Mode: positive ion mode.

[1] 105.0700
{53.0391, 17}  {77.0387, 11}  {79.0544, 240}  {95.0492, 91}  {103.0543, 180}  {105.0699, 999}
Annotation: The ion is C8H9+. Elutes at 2.9 min.

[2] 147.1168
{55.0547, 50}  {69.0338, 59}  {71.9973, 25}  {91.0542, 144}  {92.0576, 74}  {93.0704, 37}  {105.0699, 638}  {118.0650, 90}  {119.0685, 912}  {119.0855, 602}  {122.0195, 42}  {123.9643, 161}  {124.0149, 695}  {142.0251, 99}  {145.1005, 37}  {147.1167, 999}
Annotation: The ion is C11H15+. This scan alone may not settle the call. Elutes at 3.1 min.

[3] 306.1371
{59.0496, 37}  {67.0545, 69}[C5H7+]  {69.0338, 60}[C4H5O+]  {69.0702, 53}[C5H9+]  {71.0495, 22}  {81.0700, 321}[C6H9+]  {93.0699, 75}[C7H9+]  {95.0855, 999}[C7H11+]  {97.0648, 20}  {107.0856, 51}[C8H11+]  {109.1013, 22}  {113.0598, 30}  {121.1012, 49}  {126.0218, 34}  {135.1168, 79}  {137.1324, 178}[C10H17+]  {145.1011, 73}[C11H13+]  {153.1277, 53}[C10H17O+]  {163.1117, 145}[C11H15O+]  {181.1223, 84}[C11H17O2+]  {199.1331, 31}
Annotation: Ion formula probably C13H24NO5S+. Elutes at 3.0 min.

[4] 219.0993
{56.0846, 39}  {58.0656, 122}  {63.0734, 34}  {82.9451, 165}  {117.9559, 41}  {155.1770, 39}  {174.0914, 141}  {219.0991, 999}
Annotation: Ion formula probably C11H16NaO3+. This scan alone may not settle the call. Elutes at 3.0 min.

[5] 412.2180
{75.0443, 70}[C3H7O2+]  {81.0337, 395}[C5H5O+]  {95.0491, 279}[C6H7O+]  {97.0285, 244}[C5H5O2+]  {99.0441, 312}[C5H7O2+]  {104.1068, 113}  {109.0286, 90}[C6H5O2+]  {111.0441, 246}[C6H7O2+]  {113.0597, 188}[C6H9O2+]  {115.0389, 73}[C5H7O3+]  {127.0751, 267}[C7H11O2+]  {141.0543, 196}[C7H9O3+]  {155.0702, 999}[C8H11O3+]  {171.8877, 64}  {173.0808, 560}[C8H13O4+]  {224.8003, 84}  {243.1407, 76}  {357.9246, 78}
Annotation: Ion C17H34NO10+, likely [M+NH4]+ of C17H30O10; structure open. Elutes at 2.7 min.

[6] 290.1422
{55.0548, 44}[C4H7+]  {67.0546, 140}[C5H7+]  {69.0338, 999}[C4H5O+]  {69.0703, 70}[C5H9+]  {70.0090, 36}  {81.0700, 727}[C6H9+]  {83.0494, 89}[C5H7O+]  {91.0538, 37}  {93.0699, 108}[C7H9+]  {95.0491, 48}[C6H7O+]  {95.0855, 650}[C7H11+]  {105.0698, 134}[C8H9+]  {107.0856, 120}[C8H11+]  {109.1011, 163}[C8H13+]  {119.0857, 64}[C9H11+]  {121.1012, 187}  {123.0805, 60}[C8H11O+]  {123.1168, 317}  {126.0133, 46}  {126.0220, 167}[C2H8NO3S+]  {137.1327, 142}[C10H17+]  {147.1170, 283}[C11H15+]  {165.0094, 41}  {165.1274, 190}[C11H17O+]  {165.1397, 42}  {193.9419, 46}  {290.1422, 124}[C13H24NO4S+ precursor]
Annotation: Ion C13H24NO4S+, likely [M+H]+ of C13H23NO4S; structure open. Elutes at 2.9 min.

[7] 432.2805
{55.9295, 33}  {58.0260, 35}  {87.0439, 65}[C4H7O2+]  {89.0598, 999}[C4H9O2+]  {133.0858, 629}[C6H13O3+]  {138.8588, 38}  {177.1119, 169}[C8H17O4+]  {286.7398, 38}  {415.2504, 95}
Annotation: [M+NH4]+ of C18H38O10, probably Nonaethylene glycol, OCCOCCOCCOCCOCCOCCOCCOCCOCCO. Likely class: Organooxygen compounds. Elutes at 2.6 min.
Possible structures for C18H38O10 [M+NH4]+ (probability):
- Nonaethylene glycol, OCCOCCOCCOCCOCCOCCOCCOCCOCCO: 0.87
- none of these: 0.13

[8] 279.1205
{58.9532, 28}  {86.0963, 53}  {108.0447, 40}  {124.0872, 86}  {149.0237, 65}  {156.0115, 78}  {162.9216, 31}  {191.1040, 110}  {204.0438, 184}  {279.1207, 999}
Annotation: By mass alone: 124.0872 C6H10N3+, 108.0447 C6H6NO+, 86.0963 C5H12N+. Commonly read as 86.0963 (leucine or isoleucine immonium), though other structures fit. No confident formula. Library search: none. Elutes at 3.0 min.

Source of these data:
Source given for the study: environmental samples
Instrument: Q Exactive
Study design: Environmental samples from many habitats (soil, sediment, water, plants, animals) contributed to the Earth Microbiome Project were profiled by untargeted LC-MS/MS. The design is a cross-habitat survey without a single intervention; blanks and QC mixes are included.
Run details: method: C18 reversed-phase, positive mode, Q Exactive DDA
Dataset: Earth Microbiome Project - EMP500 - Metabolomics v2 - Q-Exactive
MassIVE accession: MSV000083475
